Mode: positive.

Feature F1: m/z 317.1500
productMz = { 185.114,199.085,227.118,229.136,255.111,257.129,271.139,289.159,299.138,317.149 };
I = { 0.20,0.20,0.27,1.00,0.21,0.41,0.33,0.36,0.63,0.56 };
Best ion formula, uncertain: C17H21N2O4+. RT 184 s.

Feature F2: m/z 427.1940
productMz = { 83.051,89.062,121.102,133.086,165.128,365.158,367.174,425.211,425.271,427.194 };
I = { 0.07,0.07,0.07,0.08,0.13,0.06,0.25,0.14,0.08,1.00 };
Losses from the precursor: C2H4O2 to 367.174. Fragments with one fitting formula: 165.128 C11H17O+, 121.102 C9H13+. RT 184 s.

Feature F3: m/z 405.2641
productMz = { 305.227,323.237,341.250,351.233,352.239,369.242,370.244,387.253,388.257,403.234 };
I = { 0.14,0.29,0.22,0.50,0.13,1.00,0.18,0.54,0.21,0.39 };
ann = ["C23H29+","C23H31O+","","C24H31O2+","","C24H33O3+","","C24H35O4+","",""]
Likely formula C24H36O5 ([M+H]+, ion C24H37O5+). Estimated probability 0.95. RT 185 s.
Ranked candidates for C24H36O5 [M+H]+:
19% 7beta-hydroxy-3,12-dioxo-5beta-cholan-24-oate, CC(CCC(=O)O)C1CCC2C3C(O)CC4CC(=O)CCC4(C)C3CC(=O)C12C
5% 3alpha-Hydroxy-1,7-dioxo-5beta-cholan-24-oic Acid, CC(CCC(=O)O)C1CCC2C3C(=O)CC4CC(O)CC(=O)C4(C)C3CCC12C
5% 6,7-diketolithocholic acid, CC(CCC(=O)O)C1CCC2C3C(=O)C(=O)C4CC(O)CCC4(C)C3CCC12C
3% 2beta,3beta-Dihydroxy-6-oxo-5alpha-chol-7-en-24-oic acid, CC(CCC(=O)O)C1CCC2C3=CC(=O)C4CC(O)C(O)CC4(C)C3CCC21C
68% something else

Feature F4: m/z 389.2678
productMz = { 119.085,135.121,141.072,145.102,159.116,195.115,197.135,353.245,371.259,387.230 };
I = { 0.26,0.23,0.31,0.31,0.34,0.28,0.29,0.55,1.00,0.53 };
Best ion formula, uncertain: C24H37O4+. Possibly formed in the source. RT 187 s.

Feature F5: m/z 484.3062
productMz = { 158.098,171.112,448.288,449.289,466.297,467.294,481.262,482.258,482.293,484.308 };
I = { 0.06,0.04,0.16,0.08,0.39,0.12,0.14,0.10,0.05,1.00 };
ann = ["","","C29H38NO3+","","C29H40NO4+","","","","","C29H42NO5+ precursor"]
Best ion formula, uncertain: C29H42NO5+. Estimated probability 0.80. RT 188 s.

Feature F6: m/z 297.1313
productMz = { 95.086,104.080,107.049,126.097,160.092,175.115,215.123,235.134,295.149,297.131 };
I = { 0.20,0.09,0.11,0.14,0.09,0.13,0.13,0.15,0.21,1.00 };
Ion formula C13H22NaO6+; adduct and structure open. This scan alone may not settle the call. RT 188 s.

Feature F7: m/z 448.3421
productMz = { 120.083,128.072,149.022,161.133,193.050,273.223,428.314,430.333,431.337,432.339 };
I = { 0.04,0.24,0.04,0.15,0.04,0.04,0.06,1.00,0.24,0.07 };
ann = ["","","","C12H17+","C10H9O4+","","","C27H44NO3+","",""]
Ion formula C27H46NO4+; adduct and structure open. This scan alone may not settle the call. Estimated probability 0.96. RT 189 s.

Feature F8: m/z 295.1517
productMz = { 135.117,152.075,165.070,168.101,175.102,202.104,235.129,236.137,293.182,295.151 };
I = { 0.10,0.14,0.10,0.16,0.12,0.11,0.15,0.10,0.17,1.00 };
Best ion formula, uncertain: C14H24NaO5+. This scan alone may not settle the call. RT 191 s.

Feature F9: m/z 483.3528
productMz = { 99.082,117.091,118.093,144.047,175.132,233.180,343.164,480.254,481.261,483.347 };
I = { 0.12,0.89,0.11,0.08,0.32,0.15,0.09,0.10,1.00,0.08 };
Best ion formula, uncertain: C24H51O9+. RT 192 s.

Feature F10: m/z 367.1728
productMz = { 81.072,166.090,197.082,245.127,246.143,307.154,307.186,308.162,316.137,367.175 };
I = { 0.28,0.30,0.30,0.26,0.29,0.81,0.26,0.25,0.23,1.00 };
Best ion formula, uncertain: C17H28NaO7+. This scan alone may not settle the call. RT 194 s.

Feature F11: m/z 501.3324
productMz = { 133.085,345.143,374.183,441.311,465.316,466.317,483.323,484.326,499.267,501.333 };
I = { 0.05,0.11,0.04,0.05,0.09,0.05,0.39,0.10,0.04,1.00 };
ann = ["","","C20H26N2O5+•","C27H41N2O3+","","","C29H43N2O4+","","","C29H45N2O5+ precursor"]
Best ion formula, uncertain: C29H45N2O5+. Estimated probability 0.79. RT 195 s.

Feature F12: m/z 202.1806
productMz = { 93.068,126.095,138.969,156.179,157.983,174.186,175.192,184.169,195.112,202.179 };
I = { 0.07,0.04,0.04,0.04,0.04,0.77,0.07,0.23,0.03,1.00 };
Ranked ion formulas (unconfirmed): C11H24NO2+, score 0.33. Losses from the precursor: CO to 174.186. Fragments with one fitting formula: 174.186 C10H24NO+. RT 198 s.

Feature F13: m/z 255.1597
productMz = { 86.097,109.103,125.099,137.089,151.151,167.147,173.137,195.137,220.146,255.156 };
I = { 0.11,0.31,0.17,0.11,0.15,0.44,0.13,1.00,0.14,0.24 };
Losses from the precursor: C6H10O4 to 109.103. Fragments with one fitting formula: 86.097 C5H12N+. RT 198 s.

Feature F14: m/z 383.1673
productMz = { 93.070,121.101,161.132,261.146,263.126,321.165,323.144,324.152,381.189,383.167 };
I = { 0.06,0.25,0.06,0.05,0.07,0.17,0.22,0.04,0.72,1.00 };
Ion formula C17H28NaO8+; adduct and structure open. This scan alone may not settle the call. RT 200 s.

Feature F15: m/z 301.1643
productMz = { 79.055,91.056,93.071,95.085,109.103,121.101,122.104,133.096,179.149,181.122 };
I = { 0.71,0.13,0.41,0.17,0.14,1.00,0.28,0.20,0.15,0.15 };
Best ion formula, uncertain: C15H25O6+. RT 201 s.

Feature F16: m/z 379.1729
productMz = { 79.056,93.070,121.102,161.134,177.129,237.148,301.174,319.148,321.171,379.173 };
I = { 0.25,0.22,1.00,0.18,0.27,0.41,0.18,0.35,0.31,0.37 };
ann = ["","C7H9+","C9H13+","C12H17+","","C14H21O3+","","","C18H25O5+","C18H28NaO7+ precursor"]
Best ion formula, uncertain: C18H28NaO7+. Estimated probability 0.55. RT 201 s.

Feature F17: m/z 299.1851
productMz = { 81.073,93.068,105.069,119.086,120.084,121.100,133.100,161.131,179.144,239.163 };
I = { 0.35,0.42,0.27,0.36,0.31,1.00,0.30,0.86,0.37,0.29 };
Best ion formula, uncertain: C16H27O5+. Much of the strong signal is not assigned to this ion. RT 201 s.

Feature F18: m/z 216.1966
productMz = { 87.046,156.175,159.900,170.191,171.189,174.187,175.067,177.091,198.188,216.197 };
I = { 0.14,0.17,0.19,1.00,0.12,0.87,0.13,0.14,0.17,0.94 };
Best ion formula, uncertain: C12H26NO2+. RT 202 s.

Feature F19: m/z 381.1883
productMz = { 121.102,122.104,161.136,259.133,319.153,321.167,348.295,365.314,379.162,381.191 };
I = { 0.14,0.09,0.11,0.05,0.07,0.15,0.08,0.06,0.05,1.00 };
Losses from the precursor: C2H4O2 to 321.167. Fragments with one fitting formula: 121.102 C9H13+. RT 203 s.

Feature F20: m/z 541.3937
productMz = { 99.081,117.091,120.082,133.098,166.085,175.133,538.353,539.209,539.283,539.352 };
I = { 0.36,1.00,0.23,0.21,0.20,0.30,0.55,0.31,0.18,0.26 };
Fragments with one fitting formula: 133.098 C5H13N2O2+, 99.081 C6H11O+. RT 204 s.

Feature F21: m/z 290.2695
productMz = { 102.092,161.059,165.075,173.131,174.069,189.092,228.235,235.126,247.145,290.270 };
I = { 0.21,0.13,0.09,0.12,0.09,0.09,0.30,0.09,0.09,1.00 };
Best ion formula, uncertain: C16H36NO3+. This scan alone may not settle the call. RT 206 s.

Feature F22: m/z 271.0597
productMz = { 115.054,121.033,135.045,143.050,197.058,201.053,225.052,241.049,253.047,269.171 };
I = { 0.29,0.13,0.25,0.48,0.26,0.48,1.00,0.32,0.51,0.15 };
Ion formula C15H11O5+; adduct and structure open. RT 208 s.

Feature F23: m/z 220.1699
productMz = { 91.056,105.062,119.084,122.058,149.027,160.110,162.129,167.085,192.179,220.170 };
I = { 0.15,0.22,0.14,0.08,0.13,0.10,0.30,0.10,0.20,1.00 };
Tentatively CC(=O)CC(C)NC(C)Cc1ccccc1 (C14H21NO, [M+H]+). RT 208 s.

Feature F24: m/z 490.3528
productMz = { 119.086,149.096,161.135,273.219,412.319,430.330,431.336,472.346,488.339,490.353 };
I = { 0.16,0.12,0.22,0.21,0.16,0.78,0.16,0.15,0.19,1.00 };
Best ion formula, uncertain: C29H48NO5+. RT 210 s.

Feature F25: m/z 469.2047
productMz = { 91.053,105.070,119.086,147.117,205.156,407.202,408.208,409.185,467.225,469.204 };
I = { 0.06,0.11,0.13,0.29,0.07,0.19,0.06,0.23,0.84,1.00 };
Best ion formula, uncertain: C21H34NaO10+. Another ion of the same compound would help confirm this. RT 211 s.

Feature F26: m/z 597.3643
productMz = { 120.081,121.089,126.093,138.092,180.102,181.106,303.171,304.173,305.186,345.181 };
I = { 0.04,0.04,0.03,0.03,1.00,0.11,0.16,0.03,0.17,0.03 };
ann = ["","","","","C10H14NO2+","","C17H23N2O3+","","C17H25N2O3+",""]
Tentatively Stercobilinogen, CCC1C(=O)NC(Cc2[nH]c(Cc3[nH]c(CC4NC(=O)C(C)C4CC)c(C)c3CCC(=O)O)c(CCC(=O)O)c2C)C1C (C33H48N4O6, [M+H]+). Likely class: Tetrapyrroles and derivatives. Estimated probability 0.54. RT 211 s.
Ranked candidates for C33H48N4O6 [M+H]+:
54% Stercobilinogen, CCC1C(=O)NC(Cc2[nH]c(Cc3[nH]c(CC4NC(=O)C(C)C4CC)c(C)c3CCC(=O)O)c(CCC(=O)O)c2C)C1C
46% something else

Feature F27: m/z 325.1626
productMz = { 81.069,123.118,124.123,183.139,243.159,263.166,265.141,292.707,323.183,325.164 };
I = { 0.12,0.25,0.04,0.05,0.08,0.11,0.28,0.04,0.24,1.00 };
ann = ["C6H9+","C9H15+","","C11H19O2+","C13H23O4+","","C13H22NaO4+","","","C15H26NaO6+ precursor"]
Best ion formula, uncertain: C15H26NaO6+. This scan alone may not settle the call. Estimated probability 0.78. RT 218 s.

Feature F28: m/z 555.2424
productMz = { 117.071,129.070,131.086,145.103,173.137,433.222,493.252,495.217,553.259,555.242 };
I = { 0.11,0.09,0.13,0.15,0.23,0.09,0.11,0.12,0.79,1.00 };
Fragments with one fitting formula: 131.086 C10H11+, 129.070 C10H9+, 117.071 C9H9+. RT 221 s.

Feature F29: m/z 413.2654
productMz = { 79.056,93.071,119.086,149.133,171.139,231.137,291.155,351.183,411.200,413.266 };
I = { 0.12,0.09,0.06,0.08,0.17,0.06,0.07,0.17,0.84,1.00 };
Best ion formula, uncertain: C24H38NaO4+. This scan alone may not settle the call. RT 223 s.

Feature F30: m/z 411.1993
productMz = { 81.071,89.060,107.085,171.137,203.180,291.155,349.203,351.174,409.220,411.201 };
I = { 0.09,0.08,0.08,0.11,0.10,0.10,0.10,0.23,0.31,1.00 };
Fragments with one fitting formula: 89.060 C4H9O2+. Commonly read as 89.060 (polyethylene glycol unit), though other structures fit. RT 224 s.

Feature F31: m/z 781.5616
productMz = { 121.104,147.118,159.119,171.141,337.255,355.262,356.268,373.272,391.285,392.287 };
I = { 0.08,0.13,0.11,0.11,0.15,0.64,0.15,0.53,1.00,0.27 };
Ion formula C48H77O8+; adduct and structure open. This scan alone may not settle the call. RT 224 s.

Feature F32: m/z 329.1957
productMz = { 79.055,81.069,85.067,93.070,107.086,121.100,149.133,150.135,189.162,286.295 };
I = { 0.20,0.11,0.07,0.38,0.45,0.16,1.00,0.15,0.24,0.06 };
ann = ["C6H7+","C6H9+","","C7H9+","C8H11+","","C11H17+","","",""]
Likely formula C17H28O6 ([M+H]+, ion C17H29O6+). This scan alone may not settle the call. Estimated probability 0.88. RT 224 s.

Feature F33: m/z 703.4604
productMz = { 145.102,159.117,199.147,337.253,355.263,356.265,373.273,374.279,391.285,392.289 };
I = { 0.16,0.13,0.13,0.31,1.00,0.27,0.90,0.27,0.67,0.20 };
Fragments with one fitting formula: 159.117 C12H15+, 145.102 C11H13+. RT 224 s.

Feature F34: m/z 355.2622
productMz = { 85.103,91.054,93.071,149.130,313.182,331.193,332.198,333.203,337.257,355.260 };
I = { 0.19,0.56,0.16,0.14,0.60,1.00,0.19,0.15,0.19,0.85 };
Fragments with one fitting formula: 93.071 C7H9+, 91.054 C7H7+. Commonly read as 91.054 (benzyl or tropylium), though other structures fit. RT 225 s.

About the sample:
Source: Homo sapiens
Instrument: maXis
Study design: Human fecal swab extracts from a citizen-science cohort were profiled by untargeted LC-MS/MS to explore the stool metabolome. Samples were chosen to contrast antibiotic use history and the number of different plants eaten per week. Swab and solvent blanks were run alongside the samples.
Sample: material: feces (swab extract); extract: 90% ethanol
Dataset: AMG 500 09202016
